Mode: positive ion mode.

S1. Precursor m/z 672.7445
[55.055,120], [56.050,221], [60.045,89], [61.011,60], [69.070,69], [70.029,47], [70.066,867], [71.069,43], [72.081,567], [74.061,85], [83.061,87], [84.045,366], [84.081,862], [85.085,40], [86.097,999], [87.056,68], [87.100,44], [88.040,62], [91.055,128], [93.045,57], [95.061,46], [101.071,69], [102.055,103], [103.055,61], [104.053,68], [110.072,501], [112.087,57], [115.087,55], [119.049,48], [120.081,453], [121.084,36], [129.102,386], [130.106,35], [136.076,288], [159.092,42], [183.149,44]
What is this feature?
Low-mass fragments fit 120.081 C8H10N+, 115.087 C5H11N2O+, 112.087 C5H10N3+, 103.055 C8H7+, 102.055 C4H8NO2+, 101.071 C4H9N2O+, 93.045 C5H5N2+, 91.055 C7H7+, 88.040 C3H6NO2+, 87.056 C3H7N2O+, 86.097 C5H12N+, 84.081 C5H10N+, 84.045 C4H6NO+, 83.061 C4H7N2+, 74.061 C3H8NO+, 72.081 C4H10N+, 70.066 C4H8N+, 69.070 C5H9+, 60.045 C2H6NO+, 56.050 C3H6N+, 55.055 C4H7+. Possible markers: 120.081 (phenylalanine immonium), 86.097 (leucine or isoleucine immonium), 84.081 (lysine or pipecolate immonium). No confident formula. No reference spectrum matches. Eluted at 152 s.

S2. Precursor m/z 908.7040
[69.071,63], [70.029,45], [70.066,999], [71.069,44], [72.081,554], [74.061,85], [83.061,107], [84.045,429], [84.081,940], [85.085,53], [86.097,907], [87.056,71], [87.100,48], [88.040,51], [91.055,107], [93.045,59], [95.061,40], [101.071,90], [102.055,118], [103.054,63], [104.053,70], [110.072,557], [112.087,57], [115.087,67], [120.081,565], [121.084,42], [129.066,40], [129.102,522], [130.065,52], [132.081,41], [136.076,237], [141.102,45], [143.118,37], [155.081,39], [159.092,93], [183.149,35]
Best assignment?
Low-mass fragments fit 159.092 C10H11N2+, 130.065 C9H8N+, 120.081 C8H10N+, 115.087 C5H11N2O+, 103.054 C8H7+, 102.055 C4H8NO2+, 101.071 C4H9N2O+, 93.045 C5H5N2+, 91.055 C7H7+, 88.040 C3H6NO2+, 87.056 C3H7N2O+, 86.097 C5H12N+, 84.081 C5H10N+, 84.045 C4H6NO+, 83.061 C4H7N2+, 74.061 C3H8NO+, 72.081 C4H10N+, 70.066 C4H8N+, 69.071 C5H9+. Possible markers: 120.081 (phenylalanine immonium), 86.097 (leucine or isoleucine immonium), 84.081 (lysine or pipecolate immonium). No confident formula. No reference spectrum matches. Eluted at 155 s.

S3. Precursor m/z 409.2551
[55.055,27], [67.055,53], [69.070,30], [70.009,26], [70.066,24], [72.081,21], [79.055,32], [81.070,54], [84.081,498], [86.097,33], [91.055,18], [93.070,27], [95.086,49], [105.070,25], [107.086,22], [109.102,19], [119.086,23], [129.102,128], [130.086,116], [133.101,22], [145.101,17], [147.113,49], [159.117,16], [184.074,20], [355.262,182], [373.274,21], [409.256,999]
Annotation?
Low-mass fragments fit 147.113 C6H15N2O2+, 105.070 C8H9+, 95.086 C7H11+, 93.070 C7H9+, 86.097 C5H12N+, 84.081 C5H10N+, 81.070 C6H9+, 79.055 C6H7+, 69.070 C5H9+, 67.055 C5H7+, 55.055 C4H7+. Possible markers: 84.081 (lysine or pipecolate immonium). No confident formula. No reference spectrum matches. Eluted at 166 s.

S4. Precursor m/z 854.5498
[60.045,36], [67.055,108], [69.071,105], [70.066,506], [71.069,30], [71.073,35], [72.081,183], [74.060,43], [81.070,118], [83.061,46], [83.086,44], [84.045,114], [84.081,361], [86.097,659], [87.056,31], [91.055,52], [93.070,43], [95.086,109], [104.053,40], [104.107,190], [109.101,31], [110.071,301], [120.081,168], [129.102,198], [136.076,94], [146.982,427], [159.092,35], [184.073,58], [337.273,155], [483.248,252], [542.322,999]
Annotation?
Low-mass fragments fit 120.081 C8H10N+, 110.071 C5H8N3+, 104.107 C5H14NO+, 95.086 C7H11+, 91.055 C7H7+, 86.097 C5H12N+, 84.081 C5H10N+, 84.045 C4H6NO+, 81.070 C6H9+, 72.081 C4H10N+, 70.066 C4H8N+, 69.071 C5H9+, 67.055 C5H7+. Possible markers: 120.081 (phenylalanine immonium), 110.071 (histidine immonium), 104.107 (choline). No confident formula. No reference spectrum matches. Eluted at 171 s.

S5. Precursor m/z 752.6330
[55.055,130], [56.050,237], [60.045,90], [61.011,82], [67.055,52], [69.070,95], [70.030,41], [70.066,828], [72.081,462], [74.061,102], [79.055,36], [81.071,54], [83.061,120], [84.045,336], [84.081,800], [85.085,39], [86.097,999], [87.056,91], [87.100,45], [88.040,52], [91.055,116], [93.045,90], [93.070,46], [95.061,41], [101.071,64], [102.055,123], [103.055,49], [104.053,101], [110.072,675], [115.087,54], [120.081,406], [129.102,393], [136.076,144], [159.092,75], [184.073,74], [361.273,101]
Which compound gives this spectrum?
Low-mass fragments fit 159.092 C10H11N2+, 120.081 C8H10N+, 115.087 C5H11N2O+, 102.055 C4H8NO2+, 101.071 C4H9N2O+, 93.045 C5H5N2+, 91.055 C7H7+, 88.040 C3H6NO2+, 87.056 C3H7N2O+, 86.097 C5H12N+, 84.081 C5H10N+, 84.045 C4H6NO+, 83.061 C4H7N2+, 81.071 C6H9+, 74.061 C3H8NO+, 72.081 C4H10N+, 70.066 C4H8N+, 69.070 C5H9+, 67.055 C5H7+, 60.045 C2H6NO+, 56.050 C3H6N+, 55.055 C4H7+. Possible markers: 120.081 (phenylalanine immonium), 84.081 (lysine or pipecolate immonium), 84.045 (glutamate or glutamine fragment). No confident formula. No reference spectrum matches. Eluted at 345 s.

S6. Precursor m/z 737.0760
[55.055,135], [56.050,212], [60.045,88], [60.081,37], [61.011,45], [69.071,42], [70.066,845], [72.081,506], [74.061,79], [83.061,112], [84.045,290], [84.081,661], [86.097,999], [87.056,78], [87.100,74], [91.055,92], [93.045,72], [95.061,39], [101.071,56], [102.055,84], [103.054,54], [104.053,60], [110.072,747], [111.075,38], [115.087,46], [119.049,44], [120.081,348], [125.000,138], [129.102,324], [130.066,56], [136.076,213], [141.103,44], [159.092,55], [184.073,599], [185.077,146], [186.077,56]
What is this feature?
Low-mass fragments fit 159.092 C10H11N2+, 130.066 C9H8N+, 120.081 C8H10N+, 103.054 C8H7+, 102.055 C4H8NO2+, 101.071 C4H9N2O+, 93.045 C5H5N2+, 91.055 C7H7+, 87.056 C3H7N2O+, 86.097 C5H12N+, 84.081 C5H10N+, 84.045 C4H6NO+, 83.061 C4H7N2+, 74.061 C3H8NO+, 72.081 C4H10N+, 70.066 C4H8N+, 60.045 C2H6NO+, 56.050 C3H6N+, 55.055 C4H7+. Possible markers: 120.081 (phenylalanine immonium), 84.081 (lysine or pipecolate immonium), 84.045 (glutamate or glutamine fragment). No confident formula. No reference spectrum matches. Eluted at 347 s.

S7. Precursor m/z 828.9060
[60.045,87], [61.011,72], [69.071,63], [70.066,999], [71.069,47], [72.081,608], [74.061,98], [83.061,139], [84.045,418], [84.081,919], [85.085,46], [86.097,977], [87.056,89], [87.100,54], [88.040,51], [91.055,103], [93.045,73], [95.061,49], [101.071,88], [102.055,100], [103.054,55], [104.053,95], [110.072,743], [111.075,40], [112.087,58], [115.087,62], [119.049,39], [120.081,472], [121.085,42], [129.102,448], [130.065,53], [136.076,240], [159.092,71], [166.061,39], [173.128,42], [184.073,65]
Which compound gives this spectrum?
Low-mass fragments fit 159.092 C10H11N2+, 130.065 C9H8N+, 120.081 C8H10N+, 115.087 C5H11N2O+, 103.054 C8H7+, 102.055 C4H8NO2+, 101.071 C4H9N2O+, 93.045 C5H5N2+, 91.055 C7H7+, 88.040 C3H6NO2+, 87.056 C3H7N2O+, 86.097 C5H12N+, 84.081 C5H10N+, 84.045 C4H6NO+, 83.061 C4H7N2+, 74.061 C3H8NO+, 72.081 C4H10N+, 70.066 C4H8N+, 69.071 C5H9+, 60.045 C2H6NO+. Possible markers: 120.081 (phenylalanine immonium), 84.081 (lysine or pipecolate immonium), 84.045 (glutamate or glutamine fragment). No confident formula. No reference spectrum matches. Eluted at 348 s.

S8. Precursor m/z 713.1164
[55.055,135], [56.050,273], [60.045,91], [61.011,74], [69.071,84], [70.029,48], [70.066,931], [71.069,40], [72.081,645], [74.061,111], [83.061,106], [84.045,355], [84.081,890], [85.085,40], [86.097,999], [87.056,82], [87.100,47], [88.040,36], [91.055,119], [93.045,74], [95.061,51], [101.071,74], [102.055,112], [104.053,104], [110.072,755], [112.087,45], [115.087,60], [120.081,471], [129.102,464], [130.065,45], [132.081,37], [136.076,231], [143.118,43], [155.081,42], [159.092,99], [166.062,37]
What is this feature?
Low-mass fragments fit 159.092 C10H11N2+, 120.081 C8H10N+, 115.087 C5H11N2O+, 102.055 C4H8NO2+, 101.071 C4H9N2O+, 95.061 C5H7N2+, 93.045 C5H5N2+, 91.055 C7H7+, 87.056 C3H7N2O+, 86.097 C5H12N+, 84.081 C5H10N+, 84.045 C4H6NO+, 83.061 C4H7N2+, 74.061 C3H8NO+, 72.081 C4H10N+, 70.066 C4H8N+, 69.071 C5H9+, 60.045 C2H6NO+, 56.050 C3H6N+, 55.055 C4H7+. Possible markers: 120.081 (phenylalanine immonium), 86.097 (leucine or isoleucine immonium), 84.081 (lysine or pipecolate immonium). No confident formula. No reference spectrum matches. Eluted at 350 s.

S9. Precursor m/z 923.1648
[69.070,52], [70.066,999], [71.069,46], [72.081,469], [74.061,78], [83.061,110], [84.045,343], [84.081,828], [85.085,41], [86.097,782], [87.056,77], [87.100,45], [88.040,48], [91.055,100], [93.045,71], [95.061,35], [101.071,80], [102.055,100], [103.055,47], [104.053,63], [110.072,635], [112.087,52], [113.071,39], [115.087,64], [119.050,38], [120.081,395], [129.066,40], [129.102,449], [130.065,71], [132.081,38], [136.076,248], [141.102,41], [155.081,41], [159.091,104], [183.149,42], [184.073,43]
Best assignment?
Low-mass fragments fit 159.091 C10H11N2+, 130.065 C9H8N+, 120.081 C8H10N+, 115.087 C5H11N2O+, 102.055 C4H8NO2+, 101.071 C4H9N2O+, 93.045 C5H5N2+, 91.055 C7H7+, 87.056 C3H7N2O+, 86.097 C5H12N+, 84.081 C5H10N+, 84.045 C4H6NO+, 83.061 C4H7N2+, 74.061 C3H8NO+, 72.081 C4H10N+, 70.066 C4H8N+, 69.070 C5H9+. Possible markers: 120.081 (phenylalanine immonium), 84.081 (lysine or pipecolate immonium), 84.045 (glutamate or glutamine fragment). No confident formula. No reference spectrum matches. Eluted at 350 s.

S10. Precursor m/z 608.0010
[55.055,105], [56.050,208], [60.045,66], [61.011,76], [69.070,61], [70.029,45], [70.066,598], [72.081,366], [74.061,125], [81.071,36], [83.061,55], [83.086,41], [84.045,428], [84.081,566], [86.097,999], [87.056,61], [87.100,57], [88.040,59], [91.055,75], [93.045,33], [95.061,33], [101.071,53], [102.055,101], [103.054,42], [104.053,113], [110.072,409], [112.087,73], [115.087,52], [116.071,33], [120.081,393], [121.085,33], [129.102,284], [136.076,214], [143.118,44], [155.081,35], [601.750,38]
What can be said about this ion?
Low-mass fragments fit 120.081 C8H10N+, 115.087 C5H11N2O+, 112.087 C5H10N3+, 102.055 C4H8NO2+, 101.071 C4H9N2O+, 91.055 C7H7+, 88.040 C3H6NO2+, 87.056 C3H7N2O+, 86.097 C5H12N+, 84.081 C5H10N+, 84.045 C4H6NO+, 83.061 C4H7N2+, 74.061 C3H8NO+, 72.081 C4H10N+, 70.066 C4H8N+, 69.070 C5H9+, 60.045 C2H6NO+, 56.050 C3H6N+, 55.055 C4H7+. Possible markers: 120.081 (phenylalanine immonium), 86.097 (leucine or isoleucine immonium), 84.081 (lysine or pipecolate immonium). No confident formula. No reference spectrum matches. Eluted at 351 s.

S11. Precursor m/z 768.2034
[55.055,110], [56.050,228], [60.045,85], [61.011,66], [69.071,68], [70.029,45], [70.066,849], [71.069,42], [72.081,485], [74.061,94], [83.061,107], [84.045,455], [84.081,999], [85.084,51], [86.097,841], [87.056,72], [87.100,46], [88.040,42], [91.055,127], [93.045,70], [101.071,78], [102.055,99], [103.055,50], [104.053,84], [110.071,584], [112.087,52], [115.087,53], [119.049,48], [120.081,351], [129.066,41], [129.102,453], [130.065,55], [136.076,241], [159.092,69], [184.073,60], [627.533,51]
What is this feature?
Low-mass fragments fit 159.092 C10H11N2+, 130.065 C9H8N+, 120.081 C8H10N+, 115.087 C5H11N2O+, 110.071 C5H8N3+, 103.055 C8H7+, 102.055 C4H8NO2+, 101.071 C4H9N2O+, 93.045 C5H5N2+, 91.055 C7H7+, 87.056 C3H7N2O+, 86.097 C5H12N+, 84.081 C5H10N+, 84.045 C4H6NO+, 83.061 C4H7N2+, 74.061 C3H8NO+, 72.081 C4H10N+, 70.066 C4H8N+, 69.071 C5H9+, 60.045 C2H6NO+, 56.050 C3H6N+, 55.055 C4H7+. Possible markers: 120.081 (phenylalanine immonium), 110.071 (histidine immonium), 84.081 (lysine or pipecolate immonium). No confident formula. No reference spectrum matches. Eluted at 353 s.

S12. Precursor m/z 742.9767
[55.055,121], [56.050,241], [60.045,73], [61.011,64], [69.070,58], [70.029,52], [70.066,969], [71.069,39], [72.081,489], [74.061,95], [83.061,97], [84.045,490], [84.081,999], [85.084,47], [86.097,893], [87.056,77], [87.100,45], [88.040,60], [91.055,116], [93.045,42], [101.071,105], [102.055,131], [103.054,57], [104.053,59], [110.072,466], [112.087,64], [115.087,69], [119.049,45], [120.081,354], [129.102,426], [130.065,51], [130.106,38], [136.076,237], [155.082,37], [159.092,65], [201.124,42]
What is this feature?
Low-mass fragments fit 159.092 C10H11N2+, 130.065 C9H8N+, 120.081 C8H10N+, 115.087 C5H11N2O+, 103.054 C8H7+, 102.055 C4H8NO2+, 101.071 C4H9N2O+, 91.055 C7H7+, 88.040 C3H6NO2+, 87.056 C3H7N2O+, 86.097 C5H12N+, 84.081 C5H10N+, 84.045 C4H6NO+, 83.061 C4H7N2+, 74.061 C3H8NO+, 72.081 C4H10N+, 70.066 C4H8N+, 70.029 C3H4NO+, 69.070 C5H9+, 60.045 C2H6NO+, 56.050 C3H6N+, 55.055 C4H7+. Possible markers: 120.081 (phenylalanine immonium), 84.081 (lysine or pipecolate immonium), 84.045 (glutamate or glutamine fragment). No confident formula. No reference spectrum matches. Eluted at 354 s.

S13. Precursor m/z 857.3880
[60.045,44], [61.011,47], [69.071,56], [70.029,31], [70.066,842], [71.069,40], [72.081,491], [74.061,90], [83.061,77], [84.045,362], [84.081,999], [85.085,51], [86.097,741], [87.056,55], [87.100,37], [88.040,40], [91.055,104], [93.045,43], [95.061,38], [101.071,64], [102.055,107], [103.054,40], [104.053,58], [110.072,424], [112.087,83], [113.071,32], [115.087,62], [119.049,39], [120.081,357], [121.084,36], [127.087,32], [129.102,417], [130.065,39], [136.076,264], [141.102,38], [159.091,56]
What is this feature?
Low-mass fragments fit 159.091 C10H11N2+, 120.081 C8H10N+, 115.087 C5H11N2O+, 112.087 C5H10N3+, 102.055 C4H8NO2+, 101.071 C4H9N2O+, 91.055 C7H7+, 87.056 C3H7N2O+, 86.097 C5H12N+, 84.081 C5H10N+, 84.045 C4H6NO+, 83.061 C4H7N2+, 74.061 C3H8NO+, 72.081 C4H10N+, 70.066 C4H8N+, 69.071 C5H9+. Possible markers: 120.081 (phenylalanine immonium), 86.097 (leucine or isoleucine immonium), 84.081 (lysine or pipecolate immonium). No confident formula. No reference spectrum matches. Eluted at 358 s.

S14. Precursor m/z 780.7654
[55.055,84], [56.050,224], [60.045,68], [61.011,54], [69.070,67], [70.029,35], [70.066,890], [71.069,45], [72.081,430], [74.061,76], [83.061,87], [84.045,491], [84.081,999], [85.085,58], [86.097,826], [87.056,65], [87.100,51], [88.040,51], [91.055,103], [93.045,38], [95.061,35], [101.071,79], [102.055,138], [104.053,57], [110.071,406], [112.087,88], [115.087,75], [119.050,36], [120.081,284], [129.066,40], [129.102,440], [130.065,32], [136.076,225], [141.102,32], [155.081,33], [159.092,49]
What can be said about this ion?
Low-mass fragments fit 120.081 C8H10N+, 115.087 C5H11N2O+, 102.055 C4H8NO2+, 101.071 C4H9N2O+, 91.055 C7H7+, 88.040 C3H6NO2+, 87.056 C3H7N2O+, 86.097 C5H12N+, 84.081 C5H10N+, 84.045 C4H6NO+, 83.061 C4H7N2+, 74.061 C3H8NO+, 72.081 C4H10N+, 70.066 C4H8N+, 69.070 C5H9+, 60.045 C2H6NO+, 56.050 C3H6N+, 55.055 C4H7+. Possible markers: 120.081 (phenylalanine immonium), 86.097 (leucine or isoleucine immonium), 84.081 (lysine or pipecolate immonium). No confident formula. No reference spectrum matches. Eluted at 360 s.

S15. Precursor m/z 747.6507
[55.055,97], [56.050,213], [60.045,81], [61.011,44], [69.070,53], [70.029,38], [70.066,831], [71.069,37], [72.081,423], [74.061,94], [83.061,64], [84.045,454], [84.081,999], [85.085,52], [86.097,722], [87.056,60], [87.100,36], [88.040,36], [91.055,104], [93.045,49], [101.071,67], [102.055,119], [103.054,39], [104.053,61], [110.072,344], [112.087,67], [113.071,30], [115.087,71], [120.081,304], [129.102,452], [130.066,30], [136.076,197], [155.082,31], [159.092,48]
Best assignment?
Low-mass fragments fit 120.081 C8H10N+, 115.087 C5H11N2O+, 112.087 C5H10N3+, 102.055 C4H8NO2+, 101.071 C4H9N2O+, 91.055 C7H7+, 87.056 C3H7N2O+, 86.097 C5H12N+, 84.081 C5H10N+, 84.045 C4H6NO+, 83.061 C4H7N2+, 74.061 C3H8NO+, 72.081 C4H10N+, 70.066 C4H8N+, 69.070 C5H9+, 60.045 C2H6NO+, 56.050 C3H6N+, 55.055 C4H7+. Possible markers: 120.081 (phenylalanine immonium), 86.097 (leucine or isoleucine immonium), 84.081 (lysine or pipecolate immonium). No confident formula. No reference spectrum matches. Eluted at 361 s.

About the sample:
Organism or sample type: Golden Syrian hamster
MS platform: Q Exactive Plus
Study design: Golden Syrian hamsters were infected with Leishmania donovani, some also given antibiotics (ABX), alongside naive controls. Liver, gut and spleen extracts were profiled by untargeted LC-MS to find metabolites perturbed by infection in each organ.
Material: gut
Health: infected with Leishmania donovani
Treatment: antibiotics
Method: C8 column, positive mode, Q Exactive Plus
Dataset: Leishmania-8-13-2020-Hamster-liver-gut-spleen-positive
